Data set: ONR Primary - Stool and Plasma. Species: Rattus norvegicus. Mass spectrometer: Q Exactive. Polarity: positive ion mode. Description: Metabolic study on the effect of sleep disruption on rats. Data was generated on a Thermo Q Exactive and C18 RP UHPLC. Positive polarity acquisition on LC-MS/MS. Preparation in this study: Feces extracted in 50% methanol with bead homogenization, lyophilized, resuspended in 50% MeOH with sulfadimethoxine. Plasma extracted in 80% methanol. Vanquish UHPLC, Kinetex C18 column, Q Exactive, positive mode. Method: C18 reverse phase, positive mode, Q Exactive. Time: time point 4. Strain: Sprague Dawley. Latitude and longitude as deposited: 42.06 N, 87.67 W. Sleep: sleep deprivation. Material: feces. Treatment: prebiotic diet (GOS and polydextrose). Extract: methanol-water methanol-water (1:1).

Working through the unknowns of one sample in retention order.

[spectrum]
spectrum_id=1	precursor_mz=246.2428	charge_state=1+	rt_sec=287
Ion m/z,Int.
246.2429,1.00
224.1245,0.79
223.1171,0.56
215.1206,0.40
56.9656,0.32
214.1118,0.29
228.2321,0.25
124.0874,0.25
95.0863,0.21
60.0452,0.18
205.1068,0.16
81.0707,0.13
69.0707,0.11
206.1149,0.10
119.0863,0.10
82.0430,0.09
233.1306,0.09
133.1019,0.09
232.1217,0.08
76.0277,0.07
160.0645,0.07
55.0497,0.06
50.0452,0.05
The ion is C14H32NO2+. A better scan would help confirm this. Some main peaks are unassigned, so the spectrum may be mixed.

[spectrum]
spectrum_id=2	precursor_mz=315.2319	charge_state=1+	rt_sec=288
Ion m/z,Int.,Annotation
315.2325,1.00,C21H31O2+ (precursor)
147.1168,0.18,C11H15+
297.2206,0.14,
279.2116,0.12,C21H27+
175.1115,0.12,C12H15O+
105.0704,0.11,C8H9+
270.2810,0.08,
85.0651,0.08,C5H9O+
107.0859,0.07,C8H11+
252.2695,0.07,
253.1966,0.07,C19H25+
95.0861,0.07,C7H11+
269.2291,0.07,
119.0863,0.07,C9H11+
81.0707,0.06,C6H9+
60.9529,0.06,
176.9339,0.06,
83.9811,0.06,
90.9658,0.05,
91.0549,0.04,C7H7+
C21H31O2+; most likely C21H30O2 as [M+H]+. No structure assigned.
Ranked candidates: 16-Dehydropregnenolone, CC(=O)C1=CCC2C3CC=C4CC(O)CCC4(C)C3CCC12C as [M+H]+ 0.32; Alfaxalone, CC(=O)C1CCC2C3CCC4CC(O)CCC4(C)C3C(=O)CC12C as [M+H-H2O]+ 0.18; CC12CCC3C(CC=C4CC(O)CCC43C)C1CCC2=CC=O as [M+H]+ 0.08; Progesterone, CC(=O)C1CCC2C3CC=C4CC(=O)CCC4(C)C3CCC12C as [M+H]+ 0.08; none of these 0.34

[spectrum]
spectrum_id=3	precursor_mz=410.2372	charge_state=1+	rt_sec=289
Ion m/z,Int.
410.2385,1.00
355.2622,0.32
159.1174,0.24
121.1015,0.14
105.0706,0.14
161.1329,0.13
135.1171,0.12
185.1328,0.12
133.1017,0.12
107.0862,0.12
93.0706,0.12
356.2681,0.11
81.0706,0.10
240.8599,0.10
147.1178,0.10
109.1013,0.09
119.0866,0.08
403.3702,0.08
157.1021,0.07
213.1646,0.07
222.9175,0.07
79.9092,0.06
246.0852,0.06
Small ions: 161.1329 C12H17+, 159.1174 C12H15+, 135.1171 C10H15+, 133.1017 C10H13+, 121.1015 C9H13+, 109.1013 C8H13+, 107.0862 C8H11+, 105.0706 C8H9+, 93.0706 C7H9+, 81.0706 C6H9+.

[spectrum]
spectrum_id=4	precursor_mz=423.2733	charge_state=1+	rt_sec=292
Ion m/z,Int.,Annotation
405.2636,1.00,C24H37O5+
130.0653,0.54,
341.2479,0.37,C23H33O2+
95.0863,0.27,C7H11+
168.1020,0.25,
145.1014,0.20,C11H13+
93.0704,0.19,C7H9+
121.1013,0.16,C9H13+
105.0702,0.14,C8H9+
81.0706,0.14,C6H9+
351.2320,0.13,C24H31O2+
323.2368,0.12,C23H31O+
107.0860,0.12,C8H11+
369.2413,0.12,
133.1017,0.12,C10H13+
199.1482,0.12,C15H19+
171.1173,0.11,C13H15+
159.1171,0.11,C12H15+
147.1170,0.10,C11H15+
406.2683,0.10,
109.1017,0.10,C8H13+
131.0692,0.10,
157.1013,0.09,C12H13+
131.0857,0.08,C10H11+
119.0859,0.08,C9H11+
180.1014,0.08,
135.1171,0.08,C10H15+
251.1808,0.07,
C24H39O6+; most likely C24H38O6 as [M+H]+. No structure assigned. A better scan would help confirm this.

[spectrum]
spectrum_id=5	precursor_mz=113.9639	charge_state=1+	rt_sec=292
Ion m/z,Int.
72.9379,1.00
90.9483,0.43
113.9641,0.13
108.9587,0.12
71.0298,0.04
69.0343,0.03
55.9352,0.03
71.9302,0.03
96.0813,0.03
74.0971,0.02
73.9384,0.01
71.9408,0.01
Reads as iron adduct ion (FeC2H4NO+).

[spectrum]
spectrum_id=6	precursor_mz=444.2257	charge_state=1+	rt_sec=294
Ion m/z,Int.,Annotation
444.2278,1.00,C25H31N3NaO3+ (precursor)
202.0838,0.76,C10H13NNaO2+
315.1681,0.49,C16H24N2NaO3+
130.0656,0.16,C9H8N+
148.0738,0.15,C7H11NNaO+
327.1685,0.15,C17H24N2NaO3+
109.1019,0.14,C8H13+
149.0960,0.14,C10H13O+
119.0855,0.12,C9H11+
315.1998,0.10,C23H25N+•
81.0701,0.08,C6H9+
105.0707,0.08,C8H9+
55.9835,0.05,
Ion formula probably C25H31N3NaO3+.

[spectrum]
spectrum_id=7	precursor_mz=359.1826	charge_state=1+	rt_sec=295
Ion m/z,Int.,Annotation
359.1834,1.00,C19H28NaO5+ (precursor)
341.1732,0.25,C19H26NaO4+
341.2482,0.25,
145.1013,0.09,C11H13+
133.1016,0.08,C10H13+
119.0860,0.08,C9H11+
147.1170,0.06,C11H15+
107.0860,0.06,C8H11+
173.1336,0.05,C13H17+
159.1172,0.05,C12H15+
101.0603,0.05,C5H9O2+
109.1021,0.05,C8H13+
121.1019,0.05,C9H13+
95.0860,0.04,C7H11+
323.2372,0.04,
93.0702,0.04,C7H9+
201.1651,0.04,C15H21+
263.8224,0.03,
229.1578,0.03,
254.1112,0.03,
248.1699,0.03,
82.0741,0.03,
55.9625,0.03,
C19H28NaO5+; most likely C19H28O5 as [M+Na]+. No structure assigned.

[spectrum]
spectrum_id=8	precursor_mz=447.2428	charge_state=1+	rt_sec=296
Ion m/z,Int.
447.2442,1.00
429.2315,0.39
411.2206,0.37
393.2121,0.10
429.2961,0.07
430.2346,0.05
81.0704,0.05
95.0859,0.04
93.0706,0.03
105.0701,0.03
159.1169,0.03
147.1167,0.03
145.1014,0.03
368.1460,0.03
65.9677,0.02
Precursor loses 3 H2O to 393.2121. Small ions: 159.1169 C12H15+, 147.1167 C11H15+, 145.1014 C11H13+, 105.0701 C8H9+, 95.0859 C7H11+, 93.0706 C7H9+, 81.0704 C6H9+.

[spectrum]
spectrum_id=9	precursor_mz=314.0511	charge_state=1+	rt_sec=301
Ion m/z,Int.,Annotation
314.0518,1.00,C13H16NO4S2+ (precursor)
119.0859,0.14,C9H11+
193.0321,0.14,C10H9O2S+
133.1015,0.14,C10H13+
190.0864,0.12,C11H12NO2+
157.1014,0.07,C12H13+
268.0458,0.07,C12H14NO2S2+
286.0574,0.06,C12H16NO3S2+
281.0720,0.06,C13H15NO4S+•
171.1172,0.06,C13H15+
159.1169,0.06,C12H15+
222.0599,0.05,
206.9498,0.05,
240.0520,0.04,C11H14NOS2+
120.0886,0.04,
306.8762,0.04,
56.9660,0.03,
145.1021,0.03,C11H13+
Ion formula probably C13H16NO4S2+. A better scan would help confirm this.
Ranked candidates for C13H15NO4S2 [M+H]+: Rentiapril, O=C(O)C1CSC(c2ccccc2O)N1C(=O)CCS 0.18; none of these 0.82

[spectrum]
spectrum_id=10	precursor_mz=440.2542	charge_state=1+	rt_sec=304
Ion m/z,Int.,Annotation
315.1705,1.00,C18H23N2O3+
287.1752,0.67,C17H23N2O2+
136.1123,0.26,C9H14N+
194.0813,0.25,C10H12NO3+
269.1661,0.14,C17H21N2O+
152.0706,0.14,C8H10NO2+
316.1744,0.10,
149.0959,0.09,C10H13O+
95.0859,0.06,C7H11+
148.0762,0.06,C9H10NO+
227.1547,0.05,C15H19N2+
192.2058,0.04,
185.8161,0.04,
60.9487,0.04,
Ion formula probably C25H34N3O4+. Another ion of the same compound would help confirm this.

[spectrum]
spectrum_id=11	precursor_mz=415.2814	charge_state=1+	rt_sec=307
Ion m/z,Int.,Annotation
415.2817,1.00,C24H40NaO4+ (precursor)
397.3108,0.02,
135.1170,0.01,C10H15+
161.1326,0.01,C12H17+
81.0704,0.01,C6H9+
95.0859,0.01,C7H11+
255.2100,0.01,
93.0702,0.01,C7H9+
119.0860,0.01,C9H11+
145.1006,0.01,C11H13+
105.0702,0.01,C8H9+
76.0400,0.01,
97.1016,0.01,C7H13+
213.1646,0.01,C16H21+
339.2692,0.01,C24H35O+
107.0856,0.01,C8H11+
147.1176,0.01,C11H15+
173.1330,0.01,C13H17+
133.1015,0.01,C10H13+
131.0855,0.01,C10H11+
74.9917,0.01,
189.1638,0.01,C14H21+
The ion is C24H40NaO4+. Class: Steroids and steroid derivatives.

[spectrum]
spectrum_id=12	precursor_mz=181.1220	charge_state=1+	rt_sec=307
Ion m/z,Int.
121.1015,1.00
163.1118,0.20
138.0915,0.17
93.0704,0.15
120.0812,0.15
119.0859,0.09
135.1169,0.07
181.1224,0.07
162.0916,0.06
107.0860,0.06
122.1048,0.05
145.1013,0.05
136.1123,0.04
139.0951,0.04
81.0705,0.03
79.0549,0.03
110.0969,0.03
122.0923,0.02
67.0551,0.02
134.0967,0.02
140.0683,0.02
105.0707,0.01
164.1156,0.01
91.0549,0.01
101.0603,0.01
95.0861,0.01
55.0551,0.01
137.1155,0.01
Precursor loses H2O to 163.1118, C2H4O2 to 121.1015. Candidate ion formulas, none certain: C11H17O2+, score 0.92. Under C11H17O2+: main product ions: 163.1118 C11H15O+, 145.1013 C11H13+, 135.1169 C10H15+, 121.1015 C9H13+, 119.0859 C9H11+, 107.0860 C8H11+, 93.0704 C7H9+.

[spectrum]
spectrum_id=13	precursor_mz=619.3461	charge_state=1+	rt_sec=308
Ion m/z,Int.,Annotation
315.1681,1.00,C16H24N2NaO3+
202.0840,0.86,C10H13NNaO2+
148.0734,0.23,C7H11NNaO+
327.1681,0.22,C17H24N2NaO3+
316.1714,0.08,
203.0876,0.04,
619.3475,0.03,C33H48N4NaO6+ (precursor)
184.0735,0.03,
328.1709,0.02,
Likely Stercobilinogen, CCC1C(=O)NC(Cc2[nH]c(Cc3[nH]c(CC4NC(=O)C(C)C4CC)c(C)c3CCC(=O)O)c(CCC(=O)O)c2C)C1C (C33H48N4O6, [M+Na]+).
Ranked candidates for C33H48N4O6 [M+Na]+: Stercobilinogen, CCC1C(=O)NC(Cc2[nH]c(Cc3[nH]c(CC4NC(=O)C(C)C4CC)c(C)c3CCC(=O)O)c(CCC(=O)O)c2C)C1C 0.77; none of these 0.23

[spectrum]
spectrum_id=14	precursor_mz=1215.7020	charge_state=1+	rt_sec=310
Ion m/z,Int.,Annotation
315.1682,1.00,
202.0840,0.78,
327.1686,0.21,
148.0734,0.16,C7H11NNaO+
619.3462,0.10,
316.1719,0.06,
203.0877,0.03,
184.0725,0.01,
253.9781,0.01,
283.1814,0.01,
622.1880,0.01,
169.0508,0.01,
95.1125,0.01,
Ion formula probably C66H96N8NaO12+. Class: Tetrapyrroles and derivatives.
Ranked candidates for C33H48N4O6 [2M+Na]+: Stercobilinogen, CCC1C(=O)NC(Cc2[nH]c(Cc3[nH]c(CC4NC(=O)C(C)C4CC)c(C)c3CCC(=O)O)c(CCC(=O)O)c2C)C1C 0.30; none of these 0.70

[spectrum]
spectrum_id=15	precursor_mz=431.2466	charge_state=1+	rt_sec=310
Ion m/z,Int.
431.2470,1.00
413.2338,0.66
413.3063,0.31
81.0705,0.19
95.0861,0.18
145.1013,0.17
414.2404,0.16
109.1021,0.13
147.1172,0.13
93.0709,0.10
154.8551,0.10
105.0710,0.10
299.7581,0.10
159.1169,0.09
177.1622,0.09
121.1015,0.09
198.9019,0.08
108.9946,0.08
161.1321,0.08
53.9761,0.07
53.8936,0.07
Small ions: 159.1169 C12H15+, 147.1172 C11H15+, 145.1013 C11H13+, 121.1015 C9H13+, 95.0861 C7H11+, 81.0705 C6H9+.

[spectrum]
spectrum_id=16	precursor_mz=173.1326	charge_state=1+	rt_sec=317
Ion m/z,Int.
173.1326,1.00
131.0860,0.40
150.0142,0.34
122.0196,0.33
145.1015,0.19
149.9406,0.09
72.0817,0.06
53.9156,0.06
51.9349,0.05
The ion is C13H17+.

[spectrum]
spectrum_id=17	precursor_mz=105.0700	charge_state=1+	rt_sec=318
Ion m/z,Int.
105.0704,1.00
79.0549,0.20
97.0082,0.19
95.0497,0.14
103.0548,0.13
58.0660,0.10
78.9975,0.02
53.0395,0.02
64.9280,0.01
The ion is C8H9+.

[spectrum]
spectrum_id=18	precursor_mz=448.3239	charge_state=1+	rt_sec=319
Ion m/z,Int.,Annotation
75.0271,1.00,C3H7S+
430.3126,0.43,
448.3252,0.27,C27H46NO2S+ (precursor)
92.0535,0.26,C3H10NS+
161.1327,0.21,C12H17+
81.0707,0.13,C6H9+
431.3195,0.12,
201.1651,0.12,C15H21+
339.2675,0.10,
175.1479,0.10,C13H19+
133.1012,0.10,C10H13+
225.1631,0.09,
177.1273,0.09,C12H17O+
333.2263,0.09,C21H33OS+
187.1489,0.09,C14H19+
93.0707,0.08,C7H9+
406.4973,0.08,
149.0422,0.08,C9H9S+
91.9023,0.08,
211.1479,0.08,C16H19+
216.1100,0.08,
96.9268,0.08,
119.0863,0.07,C9H11+
172.8880,0.07,
52.9378,0.06,
Ion formula probably C27H46NO2S+.

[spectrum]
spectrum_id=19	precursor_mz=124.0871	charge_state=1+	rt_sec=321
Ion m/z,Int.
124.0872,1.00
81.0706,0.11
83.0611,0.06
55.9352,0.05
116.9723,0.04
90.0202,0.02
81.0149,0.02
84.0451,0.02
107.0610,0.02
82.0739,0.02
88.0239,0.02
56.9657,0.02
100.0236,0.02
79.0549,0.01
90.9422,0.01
Ion formula probably C6H10N3+.
